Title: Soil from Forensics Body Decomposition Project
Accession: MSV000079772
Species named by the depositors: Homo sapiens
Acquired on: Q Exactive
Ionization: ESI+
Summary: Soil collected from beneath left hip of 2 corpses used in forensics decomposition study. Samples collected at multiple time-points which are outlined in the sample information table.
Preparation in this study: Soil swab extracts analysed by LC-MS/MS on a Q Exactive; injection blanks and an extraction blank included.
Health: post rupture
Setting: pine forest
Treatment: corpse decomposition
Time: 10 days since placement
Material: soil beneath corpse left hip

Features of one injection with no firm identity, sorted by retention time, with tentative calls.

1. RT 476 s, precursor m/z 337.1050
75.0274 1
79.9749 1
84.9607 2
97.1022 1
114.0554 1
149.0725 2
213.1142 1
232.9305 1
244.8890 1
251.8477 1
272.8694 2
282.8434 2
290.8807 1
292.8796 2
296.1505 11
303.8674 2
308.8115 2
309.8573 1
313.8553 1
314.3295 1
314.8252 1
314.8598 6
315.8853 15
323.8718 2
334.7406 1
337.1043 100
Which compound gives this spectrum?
Small ions: 114.0554 C5H8NO2+, 97.1022 C7H13+. No formula scored well. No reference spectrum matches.

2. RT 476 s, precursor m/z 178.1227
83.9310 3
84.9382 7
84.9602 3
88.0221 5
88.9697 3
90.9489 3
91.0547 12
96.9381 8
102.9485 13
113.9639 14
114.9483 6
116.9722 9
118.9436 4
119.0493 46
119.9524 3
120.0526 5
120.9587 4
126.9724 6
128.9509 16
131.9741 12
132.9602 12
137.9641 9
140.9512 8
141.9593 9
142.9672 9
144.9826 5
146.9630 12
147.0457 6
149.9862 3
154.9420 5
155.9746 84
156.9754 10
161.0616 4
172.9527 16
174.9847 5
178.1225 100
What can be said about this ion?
Tentative composition C11H16NO+. Much of the strong signal is not assigned to this ion.

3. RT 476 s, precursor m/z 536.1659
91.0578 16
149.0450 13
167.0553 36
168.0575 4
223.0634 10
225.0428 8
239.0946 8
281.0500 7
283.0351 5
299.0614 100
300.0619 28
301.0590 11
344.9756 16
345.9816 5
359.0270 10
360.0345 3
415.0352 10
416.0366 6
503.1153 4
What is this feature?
Reads as siloxane background ion. Estimated probability 0.95.

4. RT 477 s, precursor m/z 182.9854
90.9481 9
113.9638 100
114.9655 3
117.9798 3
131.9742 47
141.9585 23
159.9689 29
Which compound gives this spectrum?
Reads as inorganic or metal-containing ion. Estimated probability 0.80.

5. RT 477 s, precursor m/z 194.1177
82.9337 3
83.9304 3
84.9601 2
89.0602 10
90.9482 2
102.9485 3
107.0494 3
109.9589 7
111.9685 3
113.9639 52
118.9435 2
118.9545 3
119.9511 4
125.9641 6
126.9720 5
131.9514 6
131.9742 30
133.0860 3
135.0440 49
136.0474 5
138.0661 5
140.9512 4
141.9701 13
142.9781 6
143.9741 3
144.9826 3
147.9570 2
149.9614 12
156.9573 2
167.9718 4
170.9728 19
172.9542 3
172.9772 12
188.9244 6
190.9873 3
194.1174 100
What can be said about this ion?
Tentative composition C11H16NO2+.

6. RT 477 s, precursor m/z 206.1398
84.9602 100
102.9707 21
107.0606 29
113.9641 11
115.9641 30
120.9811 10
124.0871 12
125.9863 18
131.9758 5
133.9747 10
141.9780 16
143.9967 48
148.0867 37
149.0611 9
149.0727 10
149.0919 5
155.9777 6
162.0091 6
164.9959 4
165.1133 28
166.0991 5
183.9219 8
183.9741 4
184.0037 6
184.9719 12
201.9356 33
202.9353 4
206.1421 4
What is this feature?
Tentative composition C9H20NO4+. The call may need more than this one scan. Much of the strong signal is not assigned to this ion.

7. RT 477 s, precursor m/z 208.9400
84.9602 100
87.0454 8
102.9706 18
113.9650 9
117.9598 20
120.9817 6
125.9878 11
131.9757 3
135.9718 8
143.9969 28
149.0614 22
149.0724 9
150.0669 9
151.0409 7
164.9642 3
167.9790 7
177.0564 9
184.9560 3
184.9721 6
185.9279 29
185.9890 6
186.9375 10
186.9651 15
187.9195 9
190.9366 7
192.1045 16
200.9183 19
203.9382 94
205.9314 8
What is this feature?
Reads as inorganic or metal-containing ion. Estimated probability 0.80.

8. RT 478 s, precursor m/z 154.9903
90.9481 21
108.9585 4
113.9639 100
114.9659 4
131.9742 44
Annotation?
Reads as inorganic or metal-containing ion. Estimated probability 0.80.

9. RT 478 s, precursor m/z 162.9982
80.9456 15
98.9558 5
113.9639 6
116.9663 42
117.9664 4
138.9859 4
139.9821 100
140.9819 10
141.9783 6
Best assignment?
Reads as inorganic or metal-containing ion. Estimated probability 0.80.

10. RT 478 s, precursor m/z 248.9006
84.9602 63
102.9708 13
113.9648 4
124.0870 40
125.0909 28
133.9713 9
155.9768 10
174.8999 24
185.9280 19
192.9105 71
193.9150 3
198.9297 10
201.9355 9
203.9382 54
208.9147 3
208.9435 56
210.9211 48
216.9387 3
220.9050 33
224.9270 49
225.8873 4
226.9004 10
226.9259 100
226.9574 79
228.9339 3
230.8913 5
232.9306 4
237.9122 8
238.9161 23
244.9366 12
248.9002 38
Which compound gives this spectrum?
Reads as inorganic or metal-containing ion. Estimated probability 0.80.

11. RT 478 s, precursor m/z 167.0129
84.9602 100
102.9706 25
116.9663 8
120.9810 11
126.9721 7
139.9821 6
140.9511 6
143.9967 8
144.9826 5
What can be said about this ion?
Reads as inorganic or metal-containing ion. Estimated probability 0.80.

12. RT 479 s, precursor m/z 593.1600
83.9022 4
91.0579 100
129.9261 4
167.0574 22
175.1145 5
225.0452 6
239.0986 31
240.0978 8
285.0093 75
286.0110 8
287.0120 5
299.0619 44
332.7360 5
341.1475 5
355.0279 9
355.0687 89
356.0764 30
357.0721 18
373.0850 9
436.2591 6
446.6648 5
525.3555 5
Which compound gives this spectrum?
Reads as siloxane background ion. Estimated probability 0.95.

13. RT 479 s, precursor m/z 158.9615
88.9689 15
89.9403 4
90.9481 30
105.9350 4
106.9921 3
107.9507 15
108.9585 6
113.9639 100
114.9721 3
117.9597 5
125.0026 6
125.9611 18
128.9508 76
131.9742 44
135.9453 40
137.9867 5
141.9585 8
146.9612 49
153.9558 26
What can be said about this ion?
Reads as inorganic or metal-containing ion. Estimated probability 0.80.

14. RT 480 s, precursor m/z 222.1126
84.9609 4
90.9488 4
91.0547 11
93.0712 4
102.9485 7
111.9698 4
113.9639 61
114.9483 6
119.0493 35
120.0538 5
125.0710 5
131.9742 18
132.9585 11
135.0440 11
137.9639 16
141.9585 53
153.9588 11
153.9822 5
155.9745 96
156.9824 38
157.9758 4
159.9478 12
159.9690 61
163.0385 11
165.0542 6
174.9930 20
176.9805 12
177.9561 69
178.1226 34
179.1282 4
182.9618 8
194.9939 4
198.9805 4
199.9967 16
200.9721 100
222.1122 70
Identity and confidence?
Ion formula C12H16NO3+; adduct and structure open. A better scan would help confirm this. Much of the strong signal is not assigned to this ion.

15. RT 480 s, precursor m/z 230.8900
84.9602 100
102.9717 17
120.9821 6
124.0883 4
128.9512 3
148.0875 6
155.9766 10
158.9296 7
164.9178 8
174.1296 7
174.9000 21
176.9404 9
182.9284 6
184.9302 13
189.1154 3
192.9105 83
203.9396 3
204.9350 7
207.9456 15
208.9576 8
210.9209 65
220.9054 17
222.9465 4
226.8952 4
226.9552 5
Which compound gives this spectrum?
Reads as inorganic or metal-containing ion. Estimated probability 0.80.

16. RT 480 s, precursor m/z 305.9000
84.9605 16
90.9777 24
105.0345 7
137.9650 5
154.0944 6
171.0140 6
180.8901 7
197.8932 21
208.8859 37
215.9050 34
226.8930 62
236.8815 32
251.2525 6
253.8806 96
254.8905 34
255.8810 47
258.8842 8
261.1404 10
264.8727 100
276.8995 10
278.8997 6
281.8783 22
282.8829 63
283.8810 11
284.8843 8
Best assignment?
Reads as inorganic or metal-containing ion. Estimated probability 0.80.
